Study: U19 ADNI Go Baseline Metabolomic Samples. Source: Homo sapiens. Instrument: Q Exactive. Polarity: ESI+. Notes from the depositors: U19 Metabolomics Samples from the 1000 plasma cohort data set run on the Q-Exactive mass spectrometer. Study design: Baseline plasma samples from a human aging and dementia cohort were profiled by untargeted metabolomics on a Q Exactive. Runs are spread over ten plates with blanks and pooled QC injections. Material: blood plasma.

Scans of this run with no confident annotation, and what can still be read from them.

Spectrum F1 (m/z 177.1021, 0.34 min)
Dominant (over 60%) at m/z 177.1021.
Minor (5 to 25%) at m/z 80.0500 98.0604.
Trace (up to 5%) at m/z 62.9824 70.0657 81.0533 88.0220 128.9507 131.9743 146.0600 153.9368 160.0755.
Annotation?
Likely cotinine, CN1C(=O)CCC1c1cccnc1 (C10H12N2O, [M+H]+). Estimated probability 0.84.
Structure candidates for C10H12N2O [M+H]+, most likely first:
  84% cotinine, CN1C(=O)CCC1c1cccnc1
  16% something else
Assigned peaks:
  70.0657: C4H8N+ pyrrolinium (proline/pyrrolidine immonium)
  80.0500: C5H6N+ (*c1cccnc1)
  98.0604: C5H8NO+ (*C1CCC(=O)N1C)
  146.0600: C9H8NO+ (loss of CH5N)
  160.0755: C10H10NO+ (loss of NH3)
  177.1021: C10H13N2O+ precursor

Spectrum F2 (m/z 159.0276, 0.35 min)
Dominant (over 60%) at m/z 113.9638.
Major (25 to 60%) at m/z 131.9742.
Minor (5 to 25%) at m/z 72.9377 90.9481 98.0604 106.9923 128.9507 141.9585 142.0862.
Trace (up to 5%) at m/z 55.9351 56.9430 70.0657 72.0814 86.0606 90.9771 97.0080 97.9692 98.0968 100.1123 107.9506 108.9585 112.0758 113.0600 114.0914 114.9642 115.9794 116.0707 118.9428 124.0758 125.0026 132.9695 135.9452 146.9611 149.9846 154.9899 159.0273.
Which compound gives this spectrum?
Likely inorganic or metal-containing ion. This scan alone may not settle the call. Estimated probability 0.78.

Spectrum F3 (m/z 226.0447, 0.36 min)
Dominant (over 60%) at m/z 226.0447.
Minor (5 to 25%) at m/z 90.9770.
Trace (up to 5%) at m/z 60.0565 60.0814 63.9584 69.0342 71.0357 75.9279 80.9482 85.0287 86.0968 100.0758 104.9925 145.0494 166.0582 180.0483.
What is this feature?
Likely inorganic or metal-containing ion. This scan alone may not settle the call. Estimated probability 0.78.

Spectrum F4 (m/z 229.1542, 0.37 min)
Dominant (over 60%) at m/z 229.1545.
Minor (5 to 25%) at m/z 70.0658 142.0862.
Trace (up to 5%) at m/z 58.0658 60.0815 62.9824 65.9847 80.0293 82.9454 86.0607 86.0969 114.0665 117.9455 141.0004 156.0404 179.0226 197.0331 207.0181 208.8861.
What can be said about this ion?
C11H21N2O3+; most likely C11H20N2O3 as [M+H]+. No structure assigned. Estimated probability 0.70.
Assigned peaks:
  58.0658: C3H8N+ (loss of C8H13NO3)
  60.0815: C3H10N+ (loss of C8H11NO3)
  70.0658: C4H8N+ (loss of C7H13NO3)
  86.0607: C4H8NO+ (loss of C7H13NO2)
  86.0969: C5H12N+ (loss of C6H9NO3)
  142.0862: C7H12NO2+ (loss of C4H9NO)
  229.1545: C11H21N2O3+ precursor

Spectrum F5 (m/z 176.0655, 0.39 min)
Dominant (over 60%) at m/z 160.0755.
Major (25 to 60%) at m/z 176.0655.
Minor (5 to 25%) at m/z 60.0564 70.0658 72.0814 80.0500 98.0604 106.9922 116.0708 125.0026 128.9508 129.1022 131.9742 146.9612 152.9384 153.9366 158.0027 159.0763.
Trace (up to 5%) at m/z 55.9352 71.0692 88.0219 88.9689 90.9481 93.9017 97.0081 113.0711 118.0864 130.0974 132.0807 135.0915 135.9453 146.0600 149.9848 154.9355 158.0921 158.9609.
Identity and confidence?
Small ions: 98.0604 C5H8NO+.

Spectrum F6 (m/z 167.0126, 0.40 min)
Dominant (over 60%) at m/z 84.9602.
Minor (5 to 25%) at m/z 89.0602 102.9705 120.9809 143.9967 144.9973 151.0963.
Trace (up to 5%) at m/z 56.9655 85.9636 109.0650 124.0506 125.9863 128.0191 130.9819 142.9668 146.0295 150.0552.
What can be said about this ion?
Likely inorganic or metal-containing ion. Estimated probability 0.80.

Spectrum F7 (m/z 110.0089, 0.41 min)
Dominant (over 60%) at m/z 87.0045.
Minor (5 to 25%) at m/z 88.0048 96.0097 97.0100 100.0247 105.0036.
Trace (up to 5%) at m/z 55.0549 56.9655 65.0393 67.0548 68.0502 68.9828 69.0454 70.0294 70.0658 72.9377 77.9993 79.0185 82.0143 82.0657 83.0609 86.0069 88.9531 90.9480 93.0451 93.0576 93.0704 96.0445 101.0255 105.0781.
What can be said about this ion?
Likely magnesium adduct ion: MgC3H4NO2+. Estimated probability 0.94.

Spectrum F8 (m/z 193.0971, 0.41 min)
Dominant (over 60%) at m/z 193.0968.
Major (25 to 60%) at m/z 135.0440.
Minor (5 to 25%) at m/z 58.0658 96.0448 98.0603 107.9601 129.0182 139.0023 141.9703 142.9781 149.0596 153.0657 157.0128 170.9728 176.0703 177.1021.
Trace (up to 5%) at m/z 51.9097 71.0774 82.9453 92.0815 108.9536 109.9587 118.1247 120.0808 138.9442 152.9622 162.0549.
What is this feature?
Ion formula C10H13N2O2+; adduct and structure open. This scan alone may not settle the call.
